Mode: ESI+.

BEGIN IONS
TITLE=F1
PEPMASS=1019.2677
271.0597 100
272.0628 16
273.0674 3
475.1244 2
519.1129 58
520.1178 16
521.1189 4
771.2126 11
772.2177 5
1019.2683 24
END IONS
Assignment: Ion formula C46H51O26+; adduct and structure open. Class: Flavonoids. Retention 3.9 min.
Annotated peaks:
1019.2683 = precursor
771.2126 = C37H39O18+
519.1129 = C24H23O13+
271.0597 = C15H11O5+
Structure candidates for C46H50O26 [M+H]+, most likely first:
COc1cc(C=CC(=O)OCC2OC(Oc3cc4c(OC5OC(COC(=O)CC(=O)O)C(O)C(O)C5O)cc(=O)cc-4oc3-c3ccc(O)cc3)C(OC3OC(CO)C(O)C(O)C3O)C(O)C2O)ccc1O, p=30%
COc1cc(C=CC(=O)OCC2OC(OC3C(Oc4cc5c(OC6OC(COC(=O)CC(=O)O)C(O)C(O)C6O)cc(=O)cc-5oc4-c4ccc(O)cc4)OC(CO)C(O)C3O)C(O)C(O)C2O)ccc1O, p=20%
none of these, p=50%

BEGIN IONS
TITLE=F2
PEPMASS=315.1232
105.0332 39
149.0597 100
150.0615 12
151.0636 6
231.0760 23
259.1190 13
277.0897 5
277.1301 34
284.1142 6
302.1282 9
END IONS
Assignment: Likely Diethylene glycol dibenzoate, O=C(OCCOCCOC(=O)c1ccccc1)c1ccccc1 (C18H18O5, [M+H]+). A better scan would help confirm this. Retention 2.0 min.
Annotated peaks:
149.0597 = C9H9O2+ (loss of C9H10O3)
105.0332 = C7H5O+ benzoyl
Structure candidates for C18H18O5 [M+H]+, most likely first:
Diethylene glycol dibenzoate, O=C(OCCOCCOC(=O)c1ccccc1)c1ccccc1, p=70%
none of these, p=30%

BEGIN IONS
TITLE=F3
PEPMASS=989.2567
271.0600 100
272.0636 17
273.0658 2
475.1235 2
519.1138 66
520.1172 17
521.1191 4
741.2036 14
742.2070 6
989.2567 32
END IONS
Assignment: Ion formula C45H49O25+; adduct and structure open. Class: Flavonoids. Retention 4.0 min.
Annotated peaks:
989.2567 = precursor
741.2036 = C36H37O17+
271.0600 = C15H11O5+
Structure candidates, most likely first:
O=C(O)CC(=O)OCC1OC(Oc2cc(=O)cc3oc(-c4ccc(O)cc4)c(OC4OC(COC(=O)C=Cc5ccc(O)cc5)C(O)C(O)C4OC4OC(CO)C(O)C(O)C4O)cc2-3)C(O)C(O)C1O as [M+H]+, p=29%
COc1cc(C=CC(=O)OCC2OC(Oc3cc4c(OC5OC(COC(=O)CC(=O)O)C(O)C(O)C5O)cc(=O)cc-4oc3-c3ccc(O)cc3)C(OC3OCC(O)C(O)C3O)C(O)C2O)ccc1O as [M+H]+, p=5%
O=C(O)CC(=O)OCC1OC(Oc2cc(O)cc3[o+]c(-c4ccc(O)cc4)c(OC4OC(CO)C(O)C(O)C4OC4OC(COC(=O)C=Cc5ccc(O)cc5)C(O)C(O)C4O)cc23)C(O)C(O)C1O as [M]+ (in silico), p=4%
none of these, p=62%

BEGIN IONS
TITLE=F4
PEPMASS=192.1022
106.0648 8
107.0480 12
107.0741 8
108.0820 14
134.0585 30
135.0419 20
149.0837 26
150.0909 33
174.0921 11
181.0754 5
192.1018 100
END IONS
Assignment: Ion formula C11H14NO2+; adduct and structure open. A better scan would help confirm this. Retention 2.7 min.

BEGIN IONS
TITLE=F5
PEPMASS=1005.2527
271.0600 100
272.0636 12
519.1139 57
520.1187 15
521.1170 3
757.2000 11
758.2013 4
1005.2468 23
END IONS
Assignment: Best ion formula, uncertain: C45H49O26+. Retention 3.7 min.
Annotated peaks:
1005.2468 = precursor
271.0600 = C15H11O5+

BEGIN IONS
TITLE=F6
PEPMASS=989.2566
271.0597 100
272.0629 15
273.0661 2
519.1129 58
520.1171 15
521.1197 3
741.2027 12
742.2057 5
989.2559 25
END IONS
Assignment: Ion formula C45H49O25+; adduct and structure open. Class: Flavonoids. Retention 3.9 min.
Annotated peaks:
989.2559 = precursor
741.2027 = C36H37O17+
519.1129 = C24H23O13+
271.0597 = C15H11O5+
Structure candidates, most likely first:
O=C(O)CC(=O)OCC1OC(Oc2cc(=O)cc3oc(-c4ccc(O)cc4)c(OC4OC(COC(=O)C=Cc5ccc(O)cc5)C(O)C(O)C4OC4OC(CO)C(O)C(O)C4O)cc2-3)C(O)C(O)C1O as [M+H]+, p=29%
COc1cc(C=CC(=O)OCC2OC(Oc3cc4c(OC5OC(COC(=O)CC(=O)O)C(O)C(O)C5O)cc(=O)cc-4oc3-c3ccc(O)cc3)C(OC3OCC(O)C(O)C3O)C(O)C2O)ccc1O as [M+H]+, p=5%
O=C(O)CC(=O)OCC1OC(Oc2cc(O)cc3[o+]c(-c4ccc(O)cc4)c(OC4OC(CO)C(O)C(O)C4OC4OC(COC(=O)C=Cc5ccc(O)cc5)C(O)C(O)C4O)cc23)C(O)C(O)C1O as [M]+ (in silico), p=4%
none of these, p=62%

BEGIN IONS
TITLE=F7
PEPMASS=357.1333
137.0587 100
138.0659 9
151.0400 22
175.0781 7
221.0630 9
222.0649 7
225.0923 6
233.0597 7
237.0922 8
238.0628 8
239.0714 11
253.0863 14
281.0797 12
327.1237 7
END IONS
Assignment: Likely formula C20H20O6 ([M+H]+, ion C20H21O6+). Retention 3.7 min.
Annotated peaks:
327.1237 = C19H19O5+ (loss of CH2O)
281.0797 = C17H13O4+ (loss of C3H8O2)
253.0863 = C16H13O3+ (loss of C4H8O3)
239.0714 = C15H11O3+ (loss of C5H10O3)
137.0587 = C8H9O2+

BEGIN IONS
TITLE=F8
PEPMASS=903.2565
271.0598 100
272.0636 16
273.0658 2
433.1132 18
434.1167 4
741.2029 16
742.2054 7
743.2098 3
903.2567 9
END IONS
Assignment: Likely formula C42H47O22 ([M]+, ion C42H47O22+). Class: Flavonoids. Retention 3.8 min.
Annotated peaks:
903.2567 = precursor
741.2029 = C36H37O17+ (loss of C6H10O5)
433.1132 = C21H21O10+
271.0598 = C15H11O5+
Structure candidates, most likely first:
O=C(C=Cc1ccc(O)cc1)OCC1OC(Oc2cc3c(OC4OC(CO)C(O)C(O)C4O)cc(=O)cc-3oc2-c2ccc(O)cc2)C(OC2OC(CO)C(O)C(O)C2O)C(O)C1O as [M+H]+, p=5%
O=C(C=Cc1ccc(O)cc1)OCC1OC(OC2C(Oc3cc4c(OC5OC(CO)C(O)C(O)C5O)cc(O)cc4[o+]c3-c3ccc(O)cc3)OC(CO)C(O)C2O)C(O)C(O)C1O as [M]+, p=5%
none of these, p=90%

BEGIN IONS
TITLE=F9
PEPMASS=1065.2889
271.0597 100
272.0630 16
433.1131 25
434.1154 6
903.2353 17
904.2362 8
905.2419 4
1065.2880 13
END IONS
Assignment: Likely formula C51H53O25 ([M]+, ion C51H53O25+). Class: Flavonoids. Retention 3.9 min.
Annotated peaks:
1065.2880 = precursor
903.2353 = C45H43O20+ (loss of C6H10O5)
433.1131 = C21H21O10+
271.0597 = C15H11O5+
Structure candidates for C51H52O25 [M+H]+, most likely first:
O=C(C=Cc1ccc(O)c(O)c1)OCC1OC(OC2C(Oc3cc4c(OC5OC(CO)C(O)C(O)C5O)cc(=O)cc-4oc3-c3ccc(O)cc3)OC(COC(=O)C=Cc3ccc(O)cc3)C(O)C2O)C(O)C(O)C1O, p=13%
none of these, p=87%

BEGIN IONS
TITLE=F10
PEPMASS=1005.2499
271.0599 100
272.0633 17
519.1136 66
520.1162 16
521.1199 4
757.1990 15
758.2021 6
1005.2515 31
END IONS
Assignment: Best ion formula, uncertain: C45H49O26+. Retention 3.8 min.
Annotated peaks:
1005.2515 = precursor
519.1136 = C24H23O13+
271.0599 = C15H11O5+

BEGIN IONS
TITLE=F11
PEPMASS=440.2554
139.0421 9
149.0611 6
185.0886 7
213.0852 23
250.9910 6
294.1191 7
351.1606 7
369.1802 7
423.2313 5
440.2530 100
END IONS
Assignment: Best ion formula, uncertain: C25H34N3O4+. A better scan would help confirm this. Retention 2.9 min.

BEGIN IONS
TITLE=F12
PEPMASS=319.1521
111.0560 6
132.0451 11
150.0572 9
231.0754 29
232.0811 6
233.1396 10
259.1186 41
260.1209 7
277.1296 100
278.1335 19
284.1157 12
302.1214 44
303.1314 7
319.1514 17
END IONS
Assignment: Best ion formula, uncertain: C14H19N6O3+. Retention 2.0 min.
Annotated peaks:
319.1514 = precursor
277.1296 = C13H17N4O3+ (loss of CH2N2)
259.1186 = C13H15N4O2+ (loss of CH4N2O)
233.1396 = C12H17N4O+ (loss of C2H2N2O2)
231.0754 = C12H11N2O3+ (loss of C2H8N4)
132.0451 = C8H6NO+ (loss of C6H13N5O2)
111.0560 = C5H7N2O+

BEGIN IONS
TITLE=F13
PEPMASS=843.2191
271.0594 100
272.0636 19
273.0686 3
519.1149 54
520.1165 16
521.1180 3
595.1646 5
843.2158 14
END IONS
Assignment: Likely formula C36H42O23 ([M+H]+, ion C36H43O23+). Retention 3.3 min.
Annotated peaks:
843.2158 = precursor
595.1646 = C27H31O15+
519.1149 = C24H23O13+
271.0594 = C15H11O5+

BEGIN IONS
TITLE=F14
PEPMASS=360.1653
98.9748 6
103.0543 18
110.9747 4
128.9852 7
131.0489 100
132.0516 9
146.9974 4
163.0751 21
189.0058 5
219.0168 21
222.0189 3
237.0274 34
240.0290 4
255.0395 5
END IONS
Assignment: Tentatively coniferin, COc1cc(C=CCO)ccc1OC1OC(CO)C(O)C(O)C1O or a related isomer (C16H22O8, [M+NH4]+). Another ion of the same compound would help confirm this. Retention 1.8 min.
Annotated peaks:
163.0751 = C10H11O2+ (loss of C6H15NO6)
131.0489 = C9H7O+
103.0543 = C8H7+

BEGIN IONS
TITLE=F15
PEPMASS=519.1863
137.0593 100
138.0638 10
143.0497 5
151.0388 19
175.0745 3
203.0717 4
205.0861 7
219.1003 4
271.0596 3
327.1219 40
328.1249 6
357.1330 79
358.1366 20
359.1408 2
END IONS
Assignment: Tentatively 8-Hydroxypinoresinol 4'-glucoside, COc1cc(C2OCC3C(c4ccc(OC5OC(CO)C(O)C(O)C5O)c(OC)c4)OCC23O)ccc1O or a related isomer (C26H32O12, [M+H-H2O]+). Retention 3.7 min.
Annotated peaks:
357.1330 = C20H21O6+ (loss of C6H10O5)
327.1219 = C19H19O5+ (loss of C7H12O6)
219.1003 = C13H15O3+
205.0861 = C12H13O3+
151.0388 = C8H7O3+
143.0497 = C10H7O+
137.0593 = C8H9O2+
Structure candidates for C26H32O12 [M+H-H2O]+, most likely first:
1-Hydroxypinoresinol 1-O-glucoside, COc1cc(C2OCC3(OC4OC(CO)C(O)C(O)C4O)C(c4ccc(O)c(OC)c4)OCC23)ccc1O, p=7%
8-Hydroxypinoresinol 4'-glucoside, COc1cc(C2OCC3C(c4ccc(OC5OC(CO)C(O)C(O)C5O)c(OC)c4)OCC23O)ccc1O, p=6%
none of these, p=87%

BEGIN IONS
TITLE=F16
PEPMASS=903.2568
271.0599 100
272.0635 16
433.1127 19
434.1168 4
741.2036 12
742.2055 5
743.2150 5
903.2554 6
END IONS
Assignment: Likely formula C42H47O22 ([M]+, ion C42H47O22+). Class: Flavonoids. Retention 3.8 min.
Annotated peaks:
903.2554 = precursor
743.2150 = C36H39O17+ (loss of C6H8O5)
741.2036 = C36H37O17+ (loss of C6H10O5)
433.1127 = C21H21O10+
271.0599 = C15H11O5+
Structure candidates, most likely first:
O=C(C=Cc1ccc(O)cc1)OCC1OC(Oc2cc3c(OC4OC(CO)C(O)C(O)C4O)cc(=O)cc-3oc2-c2ccc(O)cc2)C(OC2OC(CO)C(O)C(O)C2O)C(O)C1O as [M+H]+, p=5%
O=C(C=Cc1ccc(O)cc1)OCC1OC(OC2C(Oc3cc4c(OC5OC(CO)C(O)C(O)C5O)cc(O)cc4[o+]c3-c3ccc(O)cc3)OC(CO)C(O)C2O)C(O)C(O)C1O as [M]+, p=5%
none of these, p=90%

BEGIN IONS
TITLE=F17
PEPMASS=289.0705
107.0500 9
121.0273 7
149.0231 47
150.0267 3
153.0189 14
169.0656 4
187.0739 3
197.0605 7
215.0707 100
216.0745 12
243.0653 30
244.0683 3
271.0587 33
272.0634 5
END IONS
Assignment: [M+H]+ of C15H12O6; probably Dihydrokaempferol, O=C1c2c(O)cc(O)cc2OC(c2ccc(O)cc2)C1O or a near isomer. Retention 3.1 min.
Annotated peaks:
271.0587 = C15H11O5+ (loss of H2O)
243.0653 = C14H11O4+ (loss of CH2O2)
215.0707 = C13H11O3+ (loss of C2H2O3)
197.0605 = C13H9O2+ (loss of C2H4O4)
169.0656 = C12H9O+ (loss of C3H4O5)
153.0189 = C7H5O4+ (loss of C8H8O2)
149.0231 = C8H5O3+ (loss of C7H8O3)
107.0500 = C7H7O+ (loss of C8H6O5)

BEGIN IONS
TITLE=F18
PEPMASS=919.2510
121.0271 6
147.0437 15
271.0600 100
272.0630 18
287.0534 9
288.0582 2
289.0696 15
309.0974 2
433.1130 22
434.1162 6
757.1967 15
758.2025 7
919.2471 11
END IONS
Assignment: Likely formula C42H47O23 ([M]+, ion C42H47O23+). Retention 3.7 min.
Annotated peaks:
919.2471 = precursor
757.1967 = C36H37O18+ (loss of C6H10O5)
433.1130 = C21H21O10+
289.0696 = C15H13O6+
287.0534 = C15H11O6+
271.0600 = C15H11O5+
147.0437 = C9H7O2+
Structure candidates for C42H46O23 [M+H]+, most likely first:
O=C(C=Cc1ccc(O)c(O)c1)OCC1OC(Oc2cc3c(OC4OC(CO)C(O)C(O)C4O)cc(=O)cc-3oc2-c2ccc(O)cc2)C(OC2OC(CO)C(O)C(O)C2O)C(O)C1O, p=6%
O=C(C=Cc1ccc(O)c(O)c1)OCC1OC(OC2C(Oc3cc4c(OC5OC(CO)C(O)C(O)C5O)cc(=O)cc-4oc3-c3ccc(O)cc3)OC(CO)C(O)C2O)C(O)C(O)C1O, p=4%
none of these, p=90%

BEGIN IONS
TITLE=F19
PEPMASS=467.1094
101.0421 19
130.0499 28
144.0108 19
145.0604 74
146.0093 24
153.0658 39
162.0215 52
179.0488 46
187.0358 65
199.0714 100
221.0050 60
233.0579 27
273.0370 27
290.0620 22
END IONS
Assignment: Formula candidates: C24H23N2O4S2+ (96% of fragment height). By mass alone: 153.0658 C7H9N2O2+, 145.0604 C5H9N2O3+, 130.0499 C5H8NO3+. Retention 3.9 min.

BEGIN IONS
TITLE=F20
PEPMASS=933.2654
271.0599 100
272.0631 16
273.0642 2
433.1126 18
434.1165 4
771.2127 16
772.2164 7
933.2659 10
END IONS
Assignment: Likely formula C43H49O23 ([M]+, ion C43H49O23+). Class: Flavonoids. Retention 3.9 min.
Annotated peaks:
933.2659 = precursor
771.2127 = C37H39O18+ (loss of C6H10O5)
433.1126 = C21H21O10+
271.0599 = C15H11O5+
Structure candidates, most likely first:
COc1cc(C=CC(O)=[O+]CC2OC(OC3=Cc4c(cc(O)cc4OC4OC(CO)C(O)C(O)C4O)OC3=C3C=CC(=O)C=C3)C(OC3OC(CO)C(O)C(O)C3O)C(O)C2O)ccc1O as [M]+, p=7%
COc1cc(C=CC(=O)OCC2OC(OC3C(Oc4cc5c(OC6OC(CO)C(O)C(O)C6O)cc(=O)cc-5oc4-c4ccc(O)cc4)OC(CO)C(O)C3O)C(O)C(O)C2O)ccc1O as [M+H]+, p=4%
none of these, p=89%

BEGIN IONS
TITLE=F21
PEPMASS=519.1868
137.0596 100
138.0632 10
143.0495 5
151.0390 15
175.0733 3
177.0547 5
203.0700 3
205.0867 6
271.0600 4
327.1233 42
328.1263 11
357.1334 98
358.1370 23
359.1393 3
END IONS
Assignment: Tentatively 8-Hydroxypinoresinol 4'-glucoside, COc1cc(C2OCC3C(c4ccc(OC5OC(CO)C(O)C(O)C5O)c(OC)c4)OCC23O)ccc1O or a related isomer (C26H32O12, [M+H-H2O]+). Retention 3.6 min.
Annotated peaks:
357.1334 = C20H21O6+ (loss of C6H10O5)
327.1233 = C19H19O5+ (loss of C7H12O6)
205.0867 = C12H13O3+
177.0547 = C10H9O3+
151.0390 = C8H7O3+
143.0495 = C10H7O+
137.0596 = C8H9O2+
Structure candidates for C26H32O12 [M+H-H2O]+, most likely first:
1-Hydroxypinoresinol 1-O-glucoside, COc1cc(C2OCC3(OC4OC(CO)C(O)C(O)C4O)C(c4ccc(O)c(OC)c4)OCC23)ccc1O, p=7%
8-Hydroxypinoresinol 4'-glucoside, COc1cc(C2OCC3C(c4ccc(OC5OC(CO)C(O)C(O)C5O)c(OC)c4)OCC23O)ccc1O, p=6%
none of these, p=87%

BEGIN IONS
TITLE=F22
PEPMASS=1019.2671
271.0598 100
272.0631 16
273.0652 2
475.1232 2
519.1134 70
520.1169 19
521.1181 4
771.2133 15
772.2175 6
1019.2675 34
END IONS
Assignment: Ion formula C46H51O26+; adduct and structure open. Class: Flavonoids. Retention 4.0 min.
Annotated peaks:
1019.2675 = precursor
771.2133 = C37H39O18+
519.1134 = C24H23O13+
271.0598 = C15H11O5+
Structure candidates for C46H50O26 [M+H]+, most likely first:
COc1cc(C=CC(=O)OCC2OC(Oc3cc4c(OC5OC(COC(=O)CC(=O)O)C(O)C(O)C5O)cc(=O)cc-4oc3-c3ccc(O)cc3)C(OC3OC(CO)C(O)C(O)C3O)C(O)C2O)ccc1O, p=30%
COc1cc(C=CC(=O)OCC2OC(OC3C(Oc4cc5c(OC6OC(COC(=O)CC(=O)O)C(O)C(O)C6O)cc(=O)cc-5oc4-c4ccc(O)cc4)OC(CO)C(O)C3O)C(O)C(O)C2O)ccc1O, p=20%
none of these, p=50%

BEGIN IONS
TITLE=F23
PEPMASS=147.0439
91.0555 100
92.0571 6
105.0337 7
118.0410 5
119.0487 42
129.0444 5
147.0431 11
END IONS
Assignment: Ion formula C9H7O2+; adduct and structure open. Possibly formed in the source. Retention 3.6 min.

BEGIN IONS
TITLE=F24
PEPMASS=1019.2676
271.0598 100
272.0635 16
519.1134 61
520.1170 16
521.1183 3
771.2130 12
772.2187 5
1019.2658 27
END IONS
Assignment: Ion formula C46H51O26+; adduct and structure open. Class: Flavonoids. Retention 3.9 min.
Annotated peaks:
1019.2658 = precursor
771.2130 = C37H39O18+
519.1134 = C24H23O13+
271.0598 = C15H11O5+
Structure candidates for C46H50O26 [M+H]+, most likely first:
COc1cc(C=CC(=O)OCC2OC(Oc3cc4c(OC5OC(COC(=O)CC(=O)O)C(O)C(O)C5O)cc(=O)cc-4oc3-c3ccc(O)cc3)C(OC3OC(CO)C(O)C(O)C3O)C(O)C2O)ccc1O, p=30%
COc1cc(C=CC(=O)OCC2OC(OC3C(Oc4cc5c(OC6OC(COC(=O)CC(=O)O)C(O)C(O)C6O)cc(=O)cc-5oc4-c4ccc(O)cc4)OC(CO)C(O)C3O)C(O)C(O)C2O)ccc1O, p=20%
none of these, p=50%

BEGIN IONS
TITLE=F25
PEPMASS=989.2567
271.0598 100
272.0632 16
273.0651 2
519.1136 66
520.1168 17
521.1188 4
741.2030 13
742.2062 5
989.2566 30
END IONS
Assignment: Ion formula C45H49O25+; adduct and structure open. Class: Flavonoids. Retention 4.0 min.
Annotated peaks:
989.2566 = precursor
741.2030 = C36H37O17+
519.1136 = C24H23O13+
271.0598 = C15H11O5+
Structure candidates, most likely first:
O=C(O)CC(=O)OCC1OC(Oc2cc(=O)cc3oc(-c4ccc(O)cc4)c(OC4OC(COC(=O)C=Cc5ccc(O)cc5)C(O)C(O)C4OC4OC(CO)C(O)C(O)C4O)cc2-3)C(O)C(O)C1O as [M+H]+, p=29%
COc1cc(C=CC(=O)OCC2OC(Oc3cc4c(OC5OC(COC(=O)CC(=O)O)C(O)C(O)C5O)cc(=O)cc-4oc3-c3ccc(O)cc3)C(OC3OCC(O)C(O)C3O)C(O)C2O)ccc1O as [M+H]+, p=5%
O=C(O)CC(=O)OCC1OC(Oc2cc(O)cc3[o+]c(-c4ccc(O)cc4)c(OC4OC(CO)C(O)C(O)C4OC4OC(COC(=O)C=Cc5ccc(O)cc5)C(O)C(O)C4O)cc23)C(O)C(O)C1O as [M]+ (in silico), p=4%
none of these, p=62%

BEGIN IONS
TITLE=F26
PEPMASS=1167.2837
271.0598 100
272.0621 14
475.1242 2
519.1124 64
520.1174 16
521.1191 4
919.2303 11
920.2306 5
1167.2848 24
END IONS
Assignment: Best ion formula, uncertain: C54H55O29+. Retention 4.0 min.
Annotated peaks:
1167.2848 = precursor
519.1124 = C24H23O13+
271.0598 = C15H11O5+
Structure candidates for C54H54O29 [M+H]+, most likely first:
O=C(O)CC(=O)OCC1OC(Oc2cc(=O)cc3oc(-c4ccc(O)cc4)c(OC4OC(COC(=O)C=Cc5ccc(O)c(O)c5)C(O)C(O)C4OC4OC(COC(=O)C=Cc5ccc(O)c(O)c5)C(O)C(O)C4O)cc2-3)C(O)C(O)C1O, p=10%
none of these, p=90%

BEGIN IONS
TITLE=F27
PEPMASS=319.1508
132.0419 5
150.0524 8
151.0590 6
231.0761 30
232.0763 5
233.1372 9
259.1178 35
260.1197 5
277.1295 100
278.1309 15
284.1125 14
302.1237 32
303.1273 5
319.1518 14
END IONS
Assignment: Best ion formula, uncertain: C14H19N6O3+. Retention 2.0 min.
Annotated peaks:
319.1518 = precursor
302.1237 = C14H16N5O3+ (loss of NH3)
284.1125 = C14H14N5O2+ (loss of H2O + NH3)
277.1295 = C13H17N4O3+ (loss of CH2N2)
259.1178 = C13H15N4O2+ (loss of CH4N2O)
231.0761 = C12H11N2O3+ (loss of C2H8N4)

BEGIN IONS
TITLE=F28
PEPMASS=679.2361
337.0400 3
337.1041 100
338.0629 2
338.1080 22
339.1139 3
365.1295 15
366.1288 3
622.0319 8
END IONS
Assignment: Formula candidates: C34H40NaO13+ (90% of fragment height). Retention 1.9 min.

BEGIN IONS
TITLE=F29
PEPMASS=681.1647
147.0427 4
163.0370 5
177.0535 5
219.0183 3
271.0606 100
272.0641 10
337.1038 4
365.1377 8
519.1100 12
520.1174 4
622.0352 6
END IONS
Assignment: Tentatively Pelargonidin 3-(6''-malonylglucoside)-5-glucoside, O=C(O)CC(=O)OCC1OC(Oc2cc3c(OC4OC(CO)C(O)C(O)C4O)cc(O)cc3[o+]c2-c2ccc(O)cc2)C(O)C(O)C1O or a related isomer (C30H33O18, [M]+). Retention 4.0 min.
Annotated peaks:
365.1377 = C22H21O5+
271.0606 = C15H11O5+
177.0535 = C10H9O3+

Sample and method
Source given for the study: food metagenome
MS platform: maXis
Study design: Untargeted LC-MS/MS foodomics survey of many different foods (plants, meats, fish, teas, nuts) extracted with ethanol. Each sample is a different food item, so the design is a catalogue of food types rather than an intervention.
Extract: ethanol
Material: radish root
Method: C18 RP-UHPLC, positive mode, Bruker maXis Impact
Food type: Radish_raw
Setting: food
Dataset: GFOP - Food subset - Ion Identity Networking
